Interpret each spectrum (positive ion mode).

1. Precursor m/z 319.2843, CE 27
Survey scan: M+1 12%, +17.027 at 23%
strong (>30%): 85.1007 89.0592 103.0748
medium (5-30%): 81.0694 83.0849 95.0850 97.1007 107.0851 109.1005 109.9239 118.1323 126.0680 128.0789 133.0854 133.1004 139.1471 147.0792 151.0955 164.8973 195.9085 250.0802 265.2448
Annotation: Likely formula C18H38O4 ([M+H]+, ion C18H39O4+). Class: Organooxygen compounds. (p = 0.88). tR 4.0 min.
Peak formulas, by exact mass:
151.0955: C6H15O4+ (C12H24 lost)
139.1471: C10H19+ (C8H20O4 lost)
133.1004: C10H13+ (C8H26O4 lost)
109.1005: C8H13+
107.0851: C8H11+
103.0748: C5H11O2+
97.1007: C7H13+
95.0850: C7H11+
85.1007: C6H13+
83.0849: C6H11+
81.0694: C6H9+
Ranked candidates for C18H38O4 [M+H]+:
1-[2-[2-(2-methoxyethoxy)ethoxy]ethoxy]undecane, CCCCCCCCCCCOCCOCCOCCOC 0.11
none of these 0.89

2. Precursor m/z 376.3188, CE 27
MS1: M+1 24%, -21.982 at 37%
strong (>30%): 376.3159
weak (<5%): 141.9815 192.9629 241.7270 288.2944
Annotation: Ion formula C22H43NNaO2+; adduct and structure open. This ion alone may not settle the call. tR 4.1 min.

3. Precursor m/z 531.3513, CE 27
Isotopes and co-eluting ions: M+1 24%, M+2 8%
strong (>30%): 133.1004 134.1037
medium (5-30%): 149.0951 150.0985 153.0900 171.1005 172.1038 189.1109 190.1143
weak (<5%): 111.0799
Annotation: Likely formula C31H44O6 ([M+NH4]+, ion C31H48NO6+). Class: Benzene and substituted derivatives. The selected precursor is its M+1 isotope peak. (p = 0.84). tR 4.1 min.

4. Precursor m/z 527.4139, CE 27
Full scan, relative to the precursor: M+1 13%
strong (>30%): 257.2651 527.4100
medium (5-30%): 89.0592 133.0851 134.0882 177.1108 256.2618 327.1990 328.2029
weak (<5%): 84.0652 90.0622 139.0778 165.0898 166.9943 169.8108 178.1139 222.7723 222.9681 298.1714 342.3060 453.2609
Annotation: Low-mass fragments fit 133.0851 C6H13O3+, 89.0592 C4H9O2+. Formula: undetermined. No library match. tR 4.2 min.

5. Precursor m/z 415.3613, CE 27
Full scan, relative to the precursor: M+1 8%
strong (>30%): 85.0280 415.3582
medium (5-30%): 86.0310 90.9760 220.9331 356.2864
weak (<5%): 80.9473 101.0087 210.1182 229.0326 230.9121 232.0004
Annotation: Ion formula C24H48NO4+; adduct and structure open. Class: Fatty Acyls. The selected precursor is its M+1 isotope peak. (p = 0.95). tR 4.2 min.

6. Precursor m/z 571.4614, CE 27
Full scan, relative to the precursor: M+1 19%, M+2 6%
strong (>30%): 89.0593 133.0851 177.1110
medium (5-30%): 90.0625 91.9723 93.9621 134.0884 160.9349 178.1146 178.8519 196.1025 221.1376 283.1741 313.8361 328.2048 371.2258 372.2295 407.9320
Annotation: Likely formula C29H60O9 ([M+NH4]+, ion C29H64NO9+). The selected precursor is its M+1 isotope peak. (p = 0.90). tR 4.2 min.

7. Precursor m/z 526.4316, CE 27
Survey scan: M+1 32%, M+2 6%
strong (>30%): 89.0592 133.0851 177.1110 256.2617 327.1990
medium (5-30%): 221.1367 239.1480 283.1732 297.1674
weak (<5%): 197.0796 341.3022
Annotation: Ion formula probably C27H60NO8+. Class: Organooxygen compounds. (p = 0.75). tR 4.2 min.
Peak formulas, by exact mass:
327.1990: C14H31O8+ (C13H29N lost)
283.1732: C12H27O7+
256.2617: C16H34NO+
239.1480: C10H23O6+
197.0796: C10H13O4+

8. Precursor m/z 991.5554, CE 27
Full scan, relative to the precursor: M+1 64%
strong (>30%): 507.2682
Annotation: [2M+Na]+ of C29H40O6; best candidate, uncertain: CCCc1ccc(C2OC(C(O)CO)C3OC(c4ccc(CCC)cc4)OC(CCC)C3O2)cc1. This ion alone may not settle the call. (p = 0.69). tR 4.2 min.
Peak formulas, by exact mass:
507.2682: C29H40NaO6+

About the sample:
Source: Helicoverpa armigera
MS platform: Thermo Fusion Tribrid Orbitrap
Sample metadata: method: positive mode; time: early response (0.5-6 h); treatment: artificial diet (control); material: whole larvae; medium: artificial diet; sample source: Early
Data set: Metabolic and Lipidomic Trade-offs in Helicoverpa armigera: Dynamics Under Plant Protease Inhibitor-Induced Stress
